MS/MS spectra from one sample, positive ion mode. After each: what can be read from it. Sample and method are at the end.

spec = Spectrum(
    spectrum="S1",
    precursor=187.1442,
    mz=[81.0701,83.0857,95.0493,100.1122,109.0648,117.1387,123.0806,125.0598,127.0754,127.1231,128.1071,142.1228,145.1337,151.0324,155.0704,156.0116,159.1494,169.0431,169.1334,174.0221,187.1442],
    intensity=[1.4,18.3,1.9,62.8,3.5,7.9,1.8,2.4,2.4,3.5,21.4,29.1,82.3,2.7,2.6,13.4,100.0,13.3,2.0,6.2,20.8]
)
Mass differences fit CO to 159.1494, C2H2O to 145.1337, CH3NO to 142.1228. Tentatively N-(6-formamidohexyl)acetamide, CC(=O)NCCCCCCNC=O (C9H18N2O2, [M+H]+). tR 2.8 min.
Chance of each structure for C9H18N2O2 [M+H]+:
  N-(6-formamidohexyl)acetamide, CC(=O)NCCCCCCNC=O (0.65)
  something else (0.35)

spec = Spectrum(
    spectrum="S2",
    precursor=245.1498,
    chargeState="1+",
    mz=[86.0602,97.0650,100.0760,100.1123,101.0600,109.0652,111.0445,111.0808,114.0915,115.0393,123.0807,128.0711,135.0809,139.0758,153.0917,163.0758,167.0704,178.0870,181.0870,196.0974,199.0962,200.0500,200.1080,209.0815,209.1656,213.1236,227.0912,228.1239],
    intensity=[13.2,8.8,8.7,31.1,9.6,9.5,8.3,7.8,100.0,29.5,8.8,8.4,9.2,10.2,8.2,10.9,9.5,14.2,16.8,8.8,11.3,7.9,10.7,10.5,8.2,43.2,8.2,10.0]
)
Mass differences fit NH3 to 228.1239, CH4O to 213.1236. Composition C11H21N2O4+; not identified further. A better scan would help confirm this. tR 2.9 min.

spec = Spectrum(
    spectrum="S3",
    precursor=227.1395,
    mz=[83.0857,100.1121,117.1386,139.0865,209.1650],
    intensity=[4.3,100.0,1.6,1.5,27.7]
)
Main product ions: 100.1121 C6H14N+, 83.0857 C6H11+. Ion formula probably C11H19N2O3+. tR 2.9 min.

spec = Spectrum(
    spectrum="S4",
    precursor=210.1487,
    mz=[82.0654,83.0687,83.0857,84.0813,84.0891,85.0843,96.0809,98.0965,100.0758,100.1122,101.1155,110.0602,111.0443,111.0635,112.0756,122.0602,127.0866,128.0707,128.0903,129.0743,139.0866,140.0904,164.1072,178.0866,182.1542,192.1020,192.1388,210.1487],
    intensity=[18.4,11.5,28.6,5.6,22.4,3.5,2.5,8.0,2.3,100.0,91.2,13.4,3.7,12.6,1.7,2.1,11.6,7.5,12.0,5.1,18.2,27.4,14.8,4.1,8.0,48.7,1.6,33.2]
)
Mass differences fit C2H6O to 164.1072. Ion formula probably C12H20NO2+. tR 2.9 min.

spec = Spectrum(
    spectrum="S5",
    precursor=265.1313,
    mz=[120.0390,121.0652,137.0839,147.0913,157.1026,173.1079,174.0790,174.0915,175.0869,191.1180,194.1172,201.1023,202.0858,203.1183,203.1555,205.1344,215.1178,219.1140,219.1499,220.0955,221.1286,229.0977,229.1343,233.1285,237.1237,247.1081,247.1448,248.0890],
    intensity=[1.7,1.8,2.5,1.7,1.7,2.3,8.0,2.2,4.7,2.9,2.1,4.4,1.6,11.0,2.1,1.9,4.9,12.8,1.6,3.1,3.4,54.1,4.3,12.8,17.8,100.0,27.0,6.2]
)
Ion formula probably C12H22KN2O2+. Another ion of the same compound would help confirm this. tR 2.9 min.

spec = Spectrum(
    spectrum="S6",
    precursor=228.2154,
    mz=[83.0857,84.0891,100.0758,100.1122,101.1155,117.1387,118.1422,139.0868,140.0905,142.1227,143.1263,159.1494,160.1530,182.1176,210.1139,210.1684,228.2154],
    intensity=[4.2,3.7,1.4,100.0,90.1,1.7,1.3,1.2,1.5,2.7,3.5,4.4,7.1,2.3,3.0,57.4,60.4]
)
Composition C13H27N2O+; not identified further. The selected precursor is its M+1 isotope peak. tR 3.1 min.

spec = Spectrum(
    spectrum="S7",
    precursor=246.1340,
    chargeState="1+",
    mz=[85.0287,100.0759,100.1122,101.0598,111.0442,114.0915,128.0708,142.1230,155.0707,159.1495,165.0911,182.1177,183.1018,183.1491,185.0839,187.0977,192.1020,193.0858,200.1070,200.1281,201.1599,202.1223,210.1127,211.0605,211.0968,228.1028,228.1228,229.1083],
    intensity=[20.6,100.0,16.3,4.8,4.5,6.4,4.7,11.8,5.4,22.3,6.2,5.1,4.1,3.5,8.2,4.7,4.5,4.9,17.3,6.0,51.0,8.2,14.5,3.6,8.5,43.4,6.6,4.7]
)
Mass differences fit 2 H2O to 210.1127, C6H10O4 to 100.0759. C11H20NO5+; most likely C11H19NO5 as [M+H]+. No structure assigned. A better scan would help confirm this. tR 3.1 min.
Chance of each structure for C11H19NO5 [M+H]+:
  6-(4-carboxybutanoylamino)hexanoic acid, O=C(O)CCCCCNC(=O)CCCC(=O)O (in silico) (0.16)
  something else (0.84)

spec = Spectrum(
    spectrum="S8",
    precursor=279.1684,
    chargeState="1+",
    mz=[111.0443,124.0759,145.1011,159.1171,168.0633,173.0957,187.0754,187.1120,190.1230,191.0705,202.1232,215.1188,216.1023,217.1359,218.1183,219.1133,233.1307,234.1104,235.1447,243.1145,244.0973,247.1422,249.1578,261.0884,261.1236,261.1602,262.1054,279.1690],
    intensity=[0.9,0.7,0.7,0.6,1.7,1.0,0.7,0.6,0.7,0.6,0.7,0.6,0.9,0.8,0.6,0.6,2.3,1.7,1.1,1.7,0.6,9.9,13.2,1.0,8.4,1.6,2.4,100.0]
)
Mass differences fit CH2O to 249.1578, CH4O to 247.1422, C2H7N to 234.1104. Ion formula probably C13H24N2NaO3+. tR 3.1 min.

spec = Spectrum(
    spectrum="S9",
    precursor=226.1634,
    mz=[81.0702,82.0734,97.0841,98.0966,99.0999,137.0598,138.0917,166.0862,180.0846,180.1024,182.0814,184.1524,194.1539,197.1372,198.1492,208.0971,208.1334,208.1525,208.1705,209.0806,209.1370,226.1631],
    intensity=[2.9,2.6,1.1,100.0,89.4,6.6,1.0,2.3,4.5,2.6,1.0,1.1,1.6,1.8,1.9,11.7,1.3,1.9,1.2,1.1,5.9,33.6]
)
Composition C12H21N2O2+; not identified further. The selected precursor is its M+1 isotope peak. tR 3.1 min.

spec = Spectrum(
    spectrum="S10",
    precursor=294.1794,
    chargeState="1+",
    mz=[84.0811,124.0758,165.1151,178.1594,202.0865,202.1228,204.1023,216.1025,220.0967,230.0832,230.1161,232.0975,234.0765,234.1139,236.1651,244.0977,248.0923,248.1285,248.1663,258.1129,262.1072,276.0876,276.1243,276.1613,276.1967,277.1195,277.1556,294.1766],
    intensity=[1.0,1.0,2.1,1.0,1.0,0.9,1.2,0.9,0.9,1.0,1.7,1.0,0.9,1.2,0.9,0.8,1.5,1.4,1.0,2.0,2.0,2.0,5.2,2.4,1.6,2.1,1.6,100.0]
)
By mass alone: 124.0758 C7H10NO+, 84.0811 C5H10N+. No formula scored well. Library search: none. tR 3.1 min.

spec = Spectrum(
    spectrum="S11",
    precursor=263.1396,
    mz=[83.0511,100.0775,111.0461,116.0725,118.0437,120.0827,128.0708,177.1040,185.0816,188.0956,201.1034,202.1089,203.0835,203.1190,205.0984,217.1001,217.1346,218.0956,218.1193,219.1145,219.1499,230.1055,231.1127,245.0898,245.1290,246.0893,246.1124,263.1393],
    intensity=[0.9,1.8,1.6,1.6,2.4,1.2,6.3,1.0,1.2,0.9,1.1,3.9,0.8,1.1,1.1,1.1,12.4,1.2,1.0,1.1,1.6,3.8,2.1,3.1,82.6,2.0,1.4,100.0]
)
Mass differences fit H2O to 245.1290, CH2O2 to 217.1346. Peaks explained: 245.1290 C14H17N2O2+, 217.1346 C13H17N2O+, 128.0708 C6H10NO2+. C14H19N2O3+; most likely C14H18N2O3 as [M+H]+. No structure assigned. tR 3.2 min.

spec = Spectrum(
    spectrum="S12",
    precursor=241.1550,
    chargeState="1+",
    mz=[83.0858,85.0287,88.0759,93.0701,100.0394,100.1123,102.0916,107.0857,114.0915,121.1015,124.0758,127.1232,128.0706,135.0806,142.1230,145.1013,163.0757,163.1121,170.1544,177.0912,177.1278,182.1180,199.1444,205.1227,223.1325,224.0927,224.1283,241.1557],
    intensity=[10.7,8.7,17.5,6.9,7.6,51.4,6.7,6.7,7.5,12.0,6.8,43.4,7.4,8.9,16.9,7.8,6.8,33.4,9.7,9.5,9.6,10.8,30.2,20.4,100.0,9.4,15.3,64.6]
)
Mass differences fit NH3 to 224.1283, C2H2O to 199.1444. Fragments: 199.1444 C10H19N2O2+, 163.1121 C11H15O+, 142.1230 C8H16NO+, 127.1232 C7H15N2+, 100.1123 C6H14N+, 88.0759 C4H10NO+. Ion formula probably C12H21N2O3+. May be an in-source fragment. tR 3.2 min.

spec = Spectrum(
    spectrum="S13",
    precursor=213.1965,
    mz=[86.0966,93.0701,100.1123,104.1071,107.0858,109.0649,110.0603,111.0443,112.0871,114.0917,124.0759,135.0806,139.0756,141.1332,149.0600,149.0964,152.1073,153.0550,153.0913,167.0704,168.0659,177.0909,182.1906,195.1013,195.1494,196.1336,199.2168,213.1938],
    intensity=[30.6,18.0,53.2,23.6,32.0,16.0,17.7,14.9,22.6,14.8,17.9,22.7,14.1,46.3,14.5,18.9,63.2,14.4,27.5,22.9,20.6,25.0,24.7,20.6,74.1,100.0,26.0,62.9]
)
By mass alone: 114.0917 C6H12NO+, 104.1071 C5H14NO+, 100.1123 C6H14N+, 86.0966 C5H12N+. No formula scored well. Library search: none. tR 3.2 min.

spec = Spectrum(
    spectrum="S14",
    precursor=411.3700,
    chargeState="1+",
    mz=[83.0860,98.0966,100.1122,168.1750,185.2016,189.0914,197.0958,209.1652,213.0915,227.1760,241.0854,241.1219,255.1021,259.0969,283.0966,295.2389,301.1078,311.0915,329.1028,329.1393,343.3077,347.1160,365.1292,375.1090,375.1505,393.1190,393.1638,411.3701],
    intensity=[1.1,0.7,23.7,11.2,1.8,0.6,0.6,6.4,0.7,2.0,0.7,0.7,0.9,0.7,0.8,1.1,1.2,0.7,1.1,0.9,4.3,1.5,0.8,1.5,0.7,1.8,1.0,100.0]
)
Mass differences fit C5H8 to 343.3077. By mass alone: 168.1750 C11H22N+, 100.1122 C6H14N+. Candidate ion formulas, none certain: C23H47N4O2+ (score 0.49, explains 62%). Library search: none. tR 3.2 min.

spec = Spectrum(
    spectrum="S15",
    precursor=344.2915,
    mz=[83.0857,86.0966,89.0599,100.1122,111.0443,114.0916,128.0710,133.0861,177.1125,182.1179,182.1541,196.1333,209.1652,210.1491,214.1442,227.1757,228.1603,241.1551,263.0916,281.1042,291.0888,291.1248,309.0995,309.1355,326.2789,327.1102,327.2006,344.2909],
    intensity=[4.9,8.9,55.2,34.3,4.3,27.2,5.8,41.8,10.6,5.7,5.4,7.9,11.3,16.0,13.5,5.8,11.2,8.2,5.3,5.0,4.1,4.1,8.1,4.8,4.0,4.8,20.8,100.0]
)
By mass alone: 133.0861 C6H13O3+, 114.0916 C6H12NO+, 100.1122 C6H14N+, 89.0599 C4H9O2+, 86.0966 C5H12N+. No formula scored well. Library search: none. tR 3.3 min.

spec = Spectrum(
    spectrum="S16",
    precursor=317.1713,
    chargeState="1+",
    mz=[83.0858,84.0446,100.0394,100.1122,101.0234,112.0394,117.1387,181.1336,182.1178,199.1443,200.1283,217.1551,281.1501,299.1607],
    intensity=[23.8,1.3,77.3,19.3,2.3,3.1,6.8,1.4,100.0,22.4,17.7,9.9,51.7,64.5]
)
Mass differences fit H2O to 299.1607, 2 H2O to 281.1501. Likely O=C(O)CCC(=O)NCCCCCCNC(=O)CCC(=O)O (C14H24N2O6, [M+H]+). tR 3.3 min.
Chance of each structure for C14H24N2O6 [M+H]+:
  O=C(O)CCC(=O)NCCCCCCNC(=O)CCC(=O)O (0.71)
  something else (0.29)

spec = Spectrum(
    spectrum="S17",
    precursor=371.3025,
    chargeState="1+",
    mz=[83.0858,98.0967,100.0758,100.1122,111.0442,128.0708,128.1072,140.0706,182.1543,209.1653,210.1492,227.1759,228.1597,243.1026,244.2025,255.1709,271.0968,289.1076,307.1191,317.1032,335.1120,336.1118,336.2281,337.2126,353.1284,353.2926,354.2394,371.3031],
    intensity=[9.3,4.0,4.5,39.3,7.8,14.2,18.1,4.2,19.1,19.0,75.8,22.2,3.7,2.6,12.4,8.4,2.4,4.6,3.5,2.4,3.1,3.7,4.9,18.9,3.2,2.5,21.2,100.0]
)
C19H39N4O3+; most likely C19H38N4O3 as [M+H]+. No structure assigned. A better scan would help confirm this. tR 3.4 min.

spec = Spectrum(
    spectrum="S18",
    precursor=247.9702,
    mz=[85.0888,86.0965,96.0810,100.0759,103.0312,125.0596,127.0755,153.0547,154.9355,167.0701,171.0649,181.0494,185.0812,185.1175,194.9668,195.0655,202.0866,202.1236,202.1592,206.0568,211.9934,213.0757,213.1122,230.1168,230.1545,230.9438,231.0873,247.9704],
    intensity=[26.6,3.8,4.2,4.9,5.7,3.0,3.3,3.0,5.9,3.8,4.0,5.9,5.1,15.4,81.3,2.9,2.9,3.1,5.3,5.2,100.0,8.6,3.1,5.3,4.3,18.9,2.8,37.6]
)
Mass differences fit NH3 to 230.9438, HCl to 211.9934. Candidate ion formulas, none certain: C9H8Cl2NOS+ (score 0.87, explains 43%). The first would be C9H7Cl2NOS as [M+H]+. Under C9H8Cl2NOS+: main product ions: 230.9438 C9H5Cl2OS+, 211.9934 C9H7ClNOS+. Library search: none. tR 3.4 min.

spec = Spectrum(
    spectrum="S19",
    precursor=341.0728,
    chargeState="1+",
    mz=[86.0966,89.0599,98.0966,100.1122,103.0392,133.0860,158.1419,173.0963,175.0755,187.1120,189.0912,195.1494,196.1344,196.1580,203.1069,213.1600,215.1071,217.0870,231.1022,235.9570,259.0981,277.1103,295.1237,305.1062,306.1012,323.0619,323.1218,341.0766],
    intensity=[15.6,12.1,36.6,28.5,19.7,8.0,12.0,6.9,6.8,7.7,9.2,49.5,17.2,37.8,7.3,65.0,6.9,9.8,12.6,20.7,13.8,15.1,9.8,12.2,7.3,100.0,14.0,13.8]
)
Mass differences fit H2O to 323.0619. By mass alone: 103.0392 C4H7O3+, 100.1122 C6H14N+, 98.0966 C6H12N+, 89.0599 C4H9O2+, 86.0966 C5H12N+. No formula scored well. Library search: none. tR 3.4 min.

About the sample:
Source given for the study: environmental samples
MS platform: Q Exactive
Study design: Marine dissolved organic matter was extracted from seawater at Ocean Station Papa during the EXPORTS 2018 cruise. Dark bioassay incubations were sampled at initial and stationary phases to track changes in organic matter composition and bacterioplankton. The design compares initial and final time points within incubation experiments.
Setting: dark incubation experiment
Material: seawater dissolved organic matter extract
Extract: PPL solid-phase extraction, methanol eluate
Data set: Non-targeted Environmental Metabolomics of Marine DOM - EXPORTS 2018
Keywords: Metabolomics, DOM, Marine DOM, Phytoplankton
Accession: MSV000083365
